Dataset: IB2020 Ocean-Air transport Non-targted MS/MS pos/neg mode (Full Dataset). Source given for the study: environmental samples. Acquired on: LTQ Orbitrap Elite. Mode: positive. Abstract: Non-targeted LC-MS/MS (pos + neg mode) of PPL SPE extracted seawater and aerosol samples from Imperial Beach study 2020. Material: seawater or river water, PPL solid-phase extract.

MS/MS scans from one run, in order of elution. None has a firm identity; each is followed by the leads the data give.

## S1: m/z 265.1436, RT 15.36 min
265.143 100 C15H21O4+ precursor
209.116 39 C12H17O3+
219.137 33 C14H19O2+
205.085 29 C12H13O3+
247.132 26 C15H19O3+
191.106 25 C12H15O2+
177.089 25 C11H13O2+
219.101 22 C13H15O3+
247.094 22
205.122 21 C13H17O2+
Annotation: Ion C15H21O4+, likely [M+H]+ of C15H20O4; structure open.

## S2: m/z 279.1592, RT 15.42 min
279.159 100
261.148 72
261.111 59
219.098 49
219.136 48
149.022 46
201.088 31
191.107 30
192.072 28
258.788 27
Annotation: Ion formula probably C16H23O4+.

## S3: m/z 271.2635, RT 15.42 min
271.262 100 C17H35O2+ precursor
103.075 12 C5H11O2+
117.091 11 C6H13O2+
225.127 8
85.101 7 C6H13+
71.085 6 C5H11+
135.117 6 C10H15+
229.123 5
57.070 4 C4H9+
163.147 4
Annotation: Ion C17H35O2+, likely [M+H]+ of C17H34O2; structure open.

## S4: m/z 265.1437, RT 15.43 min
265.145 100 C15H21O4+ precursor
209.116 66 C12H17O3+
219.102 27
205.085 23 C12H13O3+
191.105 21 C12H15O2+
187.147 19 C14H19+
229.123 19
219.137 18 C14H19O2+
82.963 18
153.054 17 C8H9O3+
Annotation: Ion formula probably C15H21O4+.

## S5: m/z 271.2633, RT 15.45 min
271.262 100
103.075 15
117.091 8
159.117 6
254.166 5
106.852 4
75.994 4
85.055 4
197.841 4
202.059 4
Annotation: The ion is C17H35O2+. A better scan would help confirm this.

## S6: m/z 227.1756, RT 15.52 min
227.175 100 C12H23N2O2+ precursor
209.164 17 C12H21N2O+
100.111 8 C6H14N+
114.091 3 C6H12NO+
199.111 2
183.113 2
142.064 1
189.886 1
117.900 1
109.045 1
Annotation: Ion C12H23N2O2+, likely [M+H]+ of C12H22N2O2; structure open. A better scan would help confirm this.

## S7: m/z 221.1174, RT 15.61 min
221.116 100 C13H17O3+ precursor
165.054 40 C9H9O3+
179.106 26 C11H15O2+
203.105 8 C13H15O2+
175.110 6
161.095 6 C11H13O+
203.070 5
193.123 5
175.148 3
165.092 2
Annotation: Ion C13H17O3+, likely [M+H]+ of C13H16O3; structure open.

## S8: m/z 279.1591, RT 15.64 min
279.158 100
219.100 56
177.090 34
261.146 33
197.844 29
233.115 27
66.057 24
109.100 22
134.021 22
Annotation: The ion is C16H23O4+.

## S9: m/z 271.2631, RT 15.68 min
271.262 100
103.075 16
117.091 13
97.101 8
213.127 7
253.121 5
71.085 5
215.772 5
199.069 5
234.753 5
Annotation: Ion C17H35O2+, likely [M+H]+ of C17H34O2; structure open.

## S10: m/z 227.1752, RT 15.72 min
227.174 100 C12H23N2O2+ precursor
209.164 19 C12H21N2O+
100.111 8 C6H14N+
114.090 2 C6H12NO+
96.080 2 C6H10N+
199.072 2
209.094 1
171.080 1
196.890 1
171.115 1
Annotation: Ion C12H23N2O2+, likely [M+H]+ of C12H22N2O2; structure open.
Possible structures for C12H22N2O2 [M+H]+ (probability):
  26% 1,8-diazacyclotetradeca-7,14-diene-7,14-diol, OC1=NCCCCCC(O)=NCCCCC1
  11% 1,8-diazacyclotetradecane-2,7-dione, O=C1CCCCC(=O)NCCCCCCN1
  6% 6-(3,4,5,6-tetrahydro-2H-azepin-7-ylamino)hexanoic acid, O=C(O)CCCCCNC1=NCCCCC1
  57% other

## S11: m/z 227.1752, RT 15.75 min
227.175 100 C12H23N2O2+ precursor
209.164 17 C12H21N2O+
100.111 8 C6H14N+
114.091 3 C6H12NO+
199.111 2
96.081 2 C6H10N+
152.848 1
121.040 1
209.080 1
86.932 1
Annotation: Ion C12H23N2O2+, likely [M+H]+ of C12H22N2O2; structure open. A better scan would help confirm this.
Possible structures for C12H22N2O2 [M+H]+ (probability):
  20% 1,8-diazacyclotetradeca-7,14-diene-7,14-diol, OC1=NCCCCCC(O)=NCCCCC1
  4% 1,8-diazacyclotetradecane-2,7-dione, O=C1CCCCC(=O)NCCCCCCN1
  76% other

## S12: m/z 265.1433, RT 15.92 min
265.143 100 C15H21O4+ precursor
205.084 47 C12H13O3+
219.101 41 C13H15O3+
247.132 40 C15H19O3+
219.136 34 C14H19O2+
209.116 31 C12H17O3+
191.106 31 C12H15O2+
247.097 28
187.074 25 C12H11O2+
205.121 25 C13H17O2+
Annotation: Ion C15H21O4+, likely [M+H]+ of C15H20O4; structure open.

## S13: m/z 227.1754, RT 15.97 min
227.175 100 C12H23N2O2+ precursor
209.164 14 C12H21N2O+
100.111 8 C6H14N+
114.091 3 C6H12NO+
199.112 2
171.080 1
199.075 1
96.080 1 C6H10N+
185.095 1
135.079 1 C9H11O+
Annotation: Ion C12H23N2O2+, likely [M+H]+ of C12H22N2O2; structure open.
Possible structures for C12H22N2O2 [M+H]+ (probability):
  26% 1,8-diazacyclotetradeca-7,14-diene-7,14-diol, OC1=NCCCCCC(O)=NCCCCC1
  11% 1,8-diazacyclotetradecane-2,7-dione, O=C1CCCCC(=O)NCCCCCCN1
  6% 6-(3,4,5,6-tetrahydro-2H-azepin-7-ylamino)hexanoic acid, O=C(O)CCCCCNC1=NCCCCC1
  57% other

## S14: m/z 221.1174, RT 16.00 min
221.116 100 C13H17O3+ precursor
165.054 35 C9H9O3+
179.106 29 C11H15O2+
203.106 7 C13H15O2+
203.070 6
175.111 5 C12H15O+
161.096 5 C11H13O+
193.086 5 C11H13O3+
193.122 4 C12H17O2+
175.075 4 C11H11O2+
Annotation: Ion C13H17O3+, likely [M+H]+ of C13H16O3; structure open.
